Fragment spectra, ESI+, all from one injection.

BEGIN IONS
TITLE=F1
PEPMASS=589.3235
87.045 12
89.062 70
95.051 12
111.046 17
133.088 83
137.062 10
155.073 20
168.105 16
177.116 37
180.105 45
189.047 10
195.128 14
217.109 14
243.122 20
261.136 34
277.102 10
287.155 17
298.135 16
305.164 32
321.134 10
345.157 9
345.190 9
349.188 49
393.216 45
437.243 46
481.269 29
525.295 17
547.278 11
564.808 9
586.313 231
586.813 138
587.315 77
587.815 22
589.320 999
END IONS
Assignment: By mass alone: 95.051 C6H7O+, 87.045 C4H7O2+. No confident formula. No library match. RT 4.3 min.

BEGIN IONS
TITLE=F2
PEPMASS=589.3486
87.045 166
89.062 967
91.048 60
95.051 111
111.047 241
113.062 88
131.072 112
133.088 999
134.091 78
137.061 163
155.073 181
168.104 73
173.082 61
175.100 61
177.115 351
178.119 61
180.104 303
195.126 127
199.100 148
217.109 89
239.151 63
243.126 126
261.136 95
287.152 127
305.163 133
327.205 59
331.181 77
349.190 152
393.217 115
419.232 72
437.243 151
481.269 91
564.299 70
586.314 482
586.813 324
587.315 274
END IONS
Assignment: By mass alone: 87.045 C4H7O2+. No confident formula. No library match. RT 4.3 min.

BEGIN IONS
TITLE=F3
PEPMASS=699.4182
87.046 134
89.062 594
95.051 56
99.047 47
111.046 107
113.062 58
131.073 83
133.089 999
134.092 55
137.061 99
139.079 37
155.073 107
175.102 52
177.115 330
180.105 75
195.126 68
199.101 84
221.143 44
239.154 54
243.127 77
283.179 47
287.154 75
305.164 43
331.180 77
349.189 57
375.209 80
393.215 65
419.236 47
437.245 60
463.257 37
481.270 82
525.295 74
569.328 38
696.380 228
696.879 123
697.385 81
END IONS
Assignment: Ion formula probably C40H59O10+. The call may need more than this one scan. RT 4.5 min.

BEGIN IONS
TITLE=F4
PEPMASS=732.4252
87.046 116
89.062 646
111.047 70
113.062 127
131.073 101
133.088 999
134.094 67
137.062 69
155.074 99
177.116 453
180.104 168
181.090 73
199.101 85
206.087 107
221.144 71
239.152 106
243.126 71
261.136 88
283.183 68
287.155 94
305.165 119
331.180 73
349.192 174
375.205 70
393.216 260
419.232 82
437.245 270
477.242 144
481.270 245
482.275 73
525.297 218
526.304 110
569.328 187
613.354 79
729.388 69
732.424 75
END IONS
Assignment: By mass alone: 87.046 C4H7O2+. No confident formula. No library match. RT 4.5 min.

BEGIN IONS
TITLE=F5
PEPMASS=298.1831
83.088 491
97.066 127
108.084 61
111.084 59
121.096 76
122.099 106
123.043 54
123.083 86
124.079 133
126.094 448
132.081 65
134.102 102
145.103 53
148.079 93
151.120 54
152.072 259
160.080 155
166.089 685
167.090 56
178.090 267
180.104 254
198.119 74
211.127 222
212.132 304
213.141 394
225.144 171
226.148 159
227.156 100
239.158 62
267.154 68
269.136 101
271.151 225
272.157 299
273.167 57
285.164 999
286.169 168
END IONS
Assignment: By mass alone: 132.081 C9H10N+, 97.066 C6H9O+. No confident formula. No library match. RT 4.7 min.

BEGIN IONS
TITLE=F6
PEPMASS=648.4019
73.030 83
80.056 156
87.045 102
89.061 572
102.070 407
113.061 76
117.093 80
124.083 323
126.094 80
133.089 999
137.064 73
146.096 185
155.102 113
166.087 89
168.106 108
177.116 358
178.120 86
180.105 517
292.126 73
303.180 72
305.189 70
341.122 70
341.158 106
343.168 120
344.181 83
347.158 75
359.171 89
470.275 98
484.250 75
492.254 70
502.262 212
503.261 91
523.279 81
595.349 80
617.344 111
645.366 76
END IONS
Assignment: By mass alone: 113.061 C6H9O2+, 89.061 C4H9O2+, 87.045 C4H7O2+, 73.030 C3H5O2+. Possible markers: 89.061 (polyethylene glycol unit). No confident formula. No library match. RT 4.7 min.

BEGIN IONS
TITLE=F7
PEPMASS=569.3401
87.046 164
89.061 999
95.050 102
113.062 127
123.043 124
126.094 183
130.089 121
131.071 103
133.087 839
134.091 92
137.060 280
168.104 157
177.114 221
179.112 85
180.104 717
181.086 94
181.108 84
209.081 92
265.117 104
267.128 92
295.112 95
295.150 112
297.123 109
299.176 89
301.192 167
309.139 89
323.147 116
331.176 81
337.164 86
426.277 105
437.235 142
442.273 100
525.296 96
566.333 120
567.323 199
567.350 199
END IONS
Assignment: By mass alone: 95.050 C6H7O+, 89.061 C4H9O2+. Possible markers: 89.061 (polyethylene glycol unit). No confident formula. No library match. RT 4.7 min.

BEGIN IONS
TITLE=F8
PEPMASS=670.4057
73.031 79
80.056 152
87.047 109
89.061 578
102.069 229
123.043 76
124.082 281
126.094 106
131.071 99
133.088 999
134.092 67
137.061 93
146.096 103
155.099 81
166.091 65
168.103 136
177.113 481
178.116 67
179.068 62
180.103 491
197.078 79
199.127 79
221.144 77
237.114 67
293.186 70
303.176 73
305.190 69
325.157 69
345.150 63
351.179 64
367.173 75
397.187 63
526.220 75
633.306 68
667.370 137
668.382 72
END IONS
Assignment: By mass alone: 89.061 C4H9O2+. Possible markers: 89.061 (polyethylene glycol unit). No confident formula. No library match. RT 4.7 min.

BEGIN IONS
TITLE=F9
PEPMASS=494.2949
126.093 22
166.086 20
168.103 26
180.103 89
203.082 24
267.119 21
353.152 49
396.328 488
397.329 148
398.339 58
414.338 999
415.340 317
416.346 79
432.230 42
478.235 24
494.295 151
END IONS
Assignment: Neutral losses: SO3 to 414.338. Likely formula C27H43NO5S ([M+H]+, ion C27H44NO5S+). RT 4.7 min.

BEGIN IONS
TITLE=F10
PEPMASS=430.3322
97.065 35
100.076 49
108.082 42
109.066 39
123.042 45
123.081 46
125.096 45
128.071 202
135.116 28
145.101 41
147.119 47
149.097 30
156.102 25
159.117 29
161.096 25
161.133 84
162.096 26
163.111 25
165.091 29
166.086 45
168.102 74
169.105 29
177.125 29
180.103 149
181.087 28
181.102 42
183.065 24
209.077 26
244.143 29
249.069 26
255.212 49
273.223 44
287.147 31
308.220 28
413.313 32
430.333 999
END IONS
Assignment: Ion formula probably C27H44NO3+. RT 4.7 min.

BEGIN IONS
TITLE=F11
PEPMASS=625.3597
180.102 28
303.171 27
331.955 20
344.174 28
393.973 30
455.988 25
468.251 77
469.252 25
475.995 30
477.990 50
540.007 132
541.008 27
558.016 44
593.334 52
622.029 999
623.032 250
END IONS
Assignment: Ion formula probably C34H49N4O7+. This scan alone may not settle the call. Much of the strong signal is not assigned to this ion. RT 4.8 min.

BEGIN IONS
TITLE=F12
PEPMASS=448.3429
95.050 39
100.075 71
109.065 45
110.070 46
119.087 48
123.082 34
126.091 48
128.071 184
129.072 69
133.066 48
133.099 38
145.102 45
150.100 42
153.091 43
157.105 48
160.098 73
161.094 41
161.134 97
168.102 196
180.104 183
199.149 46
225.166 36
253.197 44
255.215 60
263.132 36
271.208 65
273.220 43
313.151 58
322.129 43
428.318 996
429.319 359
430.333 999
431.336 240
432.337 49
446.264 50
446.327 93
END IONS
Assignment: Neutral losses: H2O to 430.333. Fragment formulas: 430.333 C27H44NO3+, 168.102 C9H14NO2+, 161.134 C12H17+, 160.098 C7H14NO3+, 128.071 C6H10NO2+, 100.075 C5H10NO+. Composition C27H46NO4+; not identified further. RT 4.8 min.

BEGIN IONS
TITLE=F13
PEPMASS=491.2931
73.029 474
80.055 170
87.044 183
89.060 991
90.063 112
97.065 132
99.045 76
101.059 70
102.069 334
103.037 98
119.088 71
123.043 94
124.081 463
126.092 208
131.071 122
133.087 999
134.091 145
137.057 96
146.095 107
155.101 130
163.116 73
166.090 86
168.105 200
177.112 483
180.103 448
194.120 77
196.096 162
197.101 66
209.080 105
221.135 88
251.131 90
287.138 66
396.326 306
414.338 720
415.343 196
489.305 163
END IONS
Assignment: Ion formula probably C28H44O5P+. The call may need more than this one scan. RT 4.8 min.

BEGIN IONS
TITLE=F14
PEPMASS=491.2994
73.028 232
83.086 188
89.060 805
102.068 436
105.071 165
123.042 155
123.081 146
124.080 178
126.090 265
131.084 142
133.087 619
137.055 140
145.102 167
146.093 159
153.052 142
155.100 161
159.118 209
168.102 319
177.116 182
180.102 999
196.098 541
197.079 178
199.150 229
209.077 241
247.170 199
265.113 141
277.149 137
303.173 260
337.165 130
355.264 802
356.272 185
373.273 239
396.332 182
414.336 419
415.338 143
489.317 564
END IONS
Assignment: By mass alone: 145.102 C11H13+, 89.060 C4H9O2+, 83.086 C6H11+, 73.028 C3H5O2+. Possible markers: 89.060 (polyethylene glycol unit). No confident formula. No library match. RT 4.8 min.

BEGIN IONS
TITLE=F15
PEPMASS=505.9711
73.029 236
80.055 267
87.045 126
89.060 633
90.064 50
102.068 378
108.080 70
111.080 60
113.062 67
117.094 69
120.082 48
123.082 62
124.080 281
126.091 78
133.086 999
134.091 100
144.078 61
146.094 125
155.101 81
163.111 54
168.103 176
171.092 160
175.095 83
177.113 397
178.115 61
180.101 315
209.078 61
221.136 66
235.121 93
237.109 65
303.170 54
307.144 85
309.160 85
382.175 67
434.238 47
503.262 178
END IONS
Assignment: By mass alone: 89.060 C4H9O2+, 87.045 C4H7O2+, 73.029 C3H5O2+. Possible markers: 89.060 (polyethylene glycol unit). No confident formula. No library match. RT 4.8 min.

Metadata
Sample origin: Homo sapiens
Mass spectrometer: maXis
Preparation in this study: Dry fecal swabs extracted with 90% ethanol, resuspended in 50% methanol; internal standards sulfonamides; C18 reverse-phase UHPLC, Bruker maXis Impact HD, positive ESI.
Extract: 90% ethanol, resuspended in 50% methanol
Material: feces (swab extract)
Method: C18 RP-UHPLC, positive ESI, Bruker maXis Impact HD
Project: feeding study
